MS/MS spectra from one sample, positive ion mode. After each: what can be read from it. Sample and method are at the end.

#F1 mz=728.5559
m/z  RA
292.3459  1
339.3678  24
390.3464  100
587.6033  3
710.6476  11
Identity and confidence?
Best ion formula, uncertain: C41H79NO7P+. This scan alone may not settle the call. Elutes at 3467 s.

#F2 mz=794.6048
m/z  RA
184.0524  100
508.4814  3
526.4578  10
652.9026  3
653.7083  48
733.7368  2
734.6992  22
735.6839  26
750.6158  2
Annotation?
Best ion formula, uncertain: C46H85NO7P+. This scan alone may not settle the call. Elutes at 3452 s.

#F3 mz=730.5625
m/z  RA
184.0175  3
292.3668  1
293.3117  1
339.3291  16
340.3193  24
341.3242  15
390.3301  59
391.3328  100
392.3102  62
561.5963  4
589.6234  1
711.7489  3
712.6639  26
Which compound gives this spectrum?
Best ion formula, uncertain: C41H79NO7P+. What was isolated is the M+2 isotope of that ion. Elutes at 3471 s.

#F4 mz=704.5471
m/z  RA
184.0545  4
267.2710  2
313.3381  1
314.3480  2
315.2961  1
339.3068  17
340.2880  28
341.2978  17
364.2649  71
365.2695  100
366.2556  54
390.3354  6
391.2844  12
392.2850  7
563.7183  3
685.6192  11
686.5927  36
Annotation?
Best ion formula, uncertain: C39H77NO7P+. What was isolated is the M+2 isotope of that ion. Elutes at 3453 s.

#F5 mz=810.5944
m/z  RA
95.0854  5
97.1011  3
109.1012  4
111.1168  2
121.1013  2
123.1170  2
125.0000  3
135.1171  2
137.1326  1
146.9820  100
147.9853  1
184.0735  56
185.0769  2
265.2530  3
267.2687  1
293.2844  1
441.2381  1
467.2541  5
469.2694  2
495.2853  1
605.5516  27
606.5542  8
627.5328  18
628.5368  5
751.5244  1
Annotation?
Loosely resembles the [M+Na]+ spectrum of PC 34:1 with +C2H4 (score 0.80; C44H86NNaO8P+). Elutes at 3490 s.

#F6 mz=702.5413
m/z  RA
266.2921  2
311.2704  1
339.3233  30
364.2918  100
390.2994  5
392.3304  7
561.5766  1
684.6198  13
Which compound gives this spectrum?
Best ion formula, uncertain: C39H77NO7P+. This scan alone may not settle the call. Elutes at 3513 s.

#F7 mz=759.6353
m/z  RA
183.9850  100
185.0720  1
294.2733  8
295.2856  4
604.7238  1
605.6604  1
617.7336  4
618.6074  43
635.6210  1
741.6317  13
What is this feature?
Best ion formula, uncertain: C43H88N2O6P+. This scan alone may not settle the call. Some main peaks are unassigned, so the spectrum may be mixed. Elutes at 3468 s.

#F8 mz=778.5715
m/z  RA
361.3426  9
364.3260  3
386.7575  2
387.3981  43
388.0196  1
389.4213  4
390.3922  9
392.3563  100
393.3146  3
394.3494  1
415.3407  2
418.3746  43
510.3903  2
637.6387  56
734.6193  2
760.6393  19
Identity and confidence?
Composition C45H81NO7P+; not identified further. This scan alone may not settle the call. Elutes at 3493 s.
Fragment ions: 387.3981 C28H51+

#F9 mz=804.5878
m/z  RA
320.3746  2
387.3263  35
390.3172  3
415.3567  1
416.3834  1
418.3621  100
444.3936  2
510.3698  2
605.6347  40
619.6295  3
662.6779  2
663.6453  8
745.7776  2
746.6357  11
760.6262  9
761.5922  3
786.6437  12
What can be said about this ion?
Composition C47H83NO7P+; not identified further. This scan alone may not settle the call. Elutes at 3518 s.

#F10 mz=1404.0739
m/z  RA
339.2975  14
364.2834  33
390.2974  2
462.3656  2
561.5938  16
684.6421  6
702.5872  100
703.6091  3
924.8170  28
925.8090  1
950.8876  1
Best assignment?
Composition C78H153N2O14P2+; not identified further. This ion alone may not settle the call. Some main peaks are unassigned, so the spectrum may be mixed. Elutes at 3456 s.

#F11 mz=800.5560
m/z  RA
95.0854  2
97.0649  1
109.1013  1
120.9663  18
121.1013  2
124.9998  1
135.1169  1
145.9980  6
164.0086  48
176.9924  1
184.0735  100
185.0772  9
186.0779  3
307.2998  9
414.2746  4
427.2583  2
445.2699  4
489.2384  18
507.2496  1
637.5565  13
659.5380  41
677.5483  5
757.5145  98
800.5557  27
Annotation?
Best ion formula, uncertain: C45H80NNaO7P+. Elutes at 3506 s.
Fragment ions: 145.9980 C2H6NNaO3P+; 164.0086 C2H8NNaO4P+; 307.2998 C21H39O+; 414.2746 C20H42NNaO4P+; 489.2384 C25H39NaO6P+; 637.5565 C43H73O3+; 757.5145 C43H75NaO7P+ (loss of C2H5N); 800.5557 C45H80NNaO7P+ precursor

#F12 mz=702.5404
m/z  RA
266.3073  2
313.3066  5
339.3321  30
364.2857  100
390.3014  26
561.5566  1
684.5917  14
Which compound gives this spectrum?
Ion C39H77NO7P+, likely [M+H]+ of C39H76NO7P; structure open. This scan alone may not settle the call. Elutes at 3448 s.
Fragment ions: 364.2857 C22H38NO3+

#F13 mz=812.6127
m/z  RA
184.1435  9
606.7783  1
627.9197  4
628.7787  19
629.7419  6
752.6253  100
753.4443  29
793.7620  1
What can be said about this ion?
Best ion formula, uncertain: C46H87NO8P+. Elutes at 3500 s.

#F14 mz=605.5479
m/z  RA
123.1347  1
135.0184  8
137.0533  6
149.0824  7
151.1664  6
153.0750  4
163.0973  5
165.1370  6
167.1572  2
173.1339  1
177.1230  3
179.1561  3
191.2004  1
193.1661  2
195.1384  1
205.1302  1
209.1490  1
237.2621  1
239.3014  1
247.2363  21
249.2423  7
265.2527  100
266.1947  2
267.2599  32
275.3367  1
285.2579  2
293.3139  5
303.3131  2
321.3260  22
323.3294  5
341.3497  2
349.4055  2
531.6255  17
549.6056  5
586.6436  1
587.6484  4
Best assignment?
Best ion formula, uncertain: C39H73O4+. Likely class: Fatty Acyls. Elutes at 3514 s.
Fragment ions: 163.0973 C7H15O4+; 265.2527 C18H33O+

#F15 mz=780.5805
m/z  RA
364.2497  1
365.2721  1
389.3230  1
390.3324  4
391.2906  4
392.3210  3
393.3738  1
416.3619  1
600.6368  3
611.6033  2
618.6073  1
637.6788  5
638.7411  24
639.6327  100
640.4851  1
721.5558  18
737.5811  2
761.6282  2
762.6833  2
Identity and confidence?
Best ion formula, uncertain: C45H81NO7P+. What was isolated is the M+2 isotope of that ion. Elutes at 3482 s.

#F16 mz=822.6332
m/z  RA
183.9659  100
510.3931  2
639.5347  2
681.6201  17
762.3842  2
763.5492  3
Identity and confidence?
Best ion formula, uncertain: C48H89NO7P+. Elutes at 3513 s.

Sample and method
Organism: Homo sapiens
Acquired on: LTQ Orbitrap Velos
Treatment: icMERS-CoV infection
Material: Calu-3 2B4 cells
Method: lipidomics, positive mode
Time: 0 hours
Project: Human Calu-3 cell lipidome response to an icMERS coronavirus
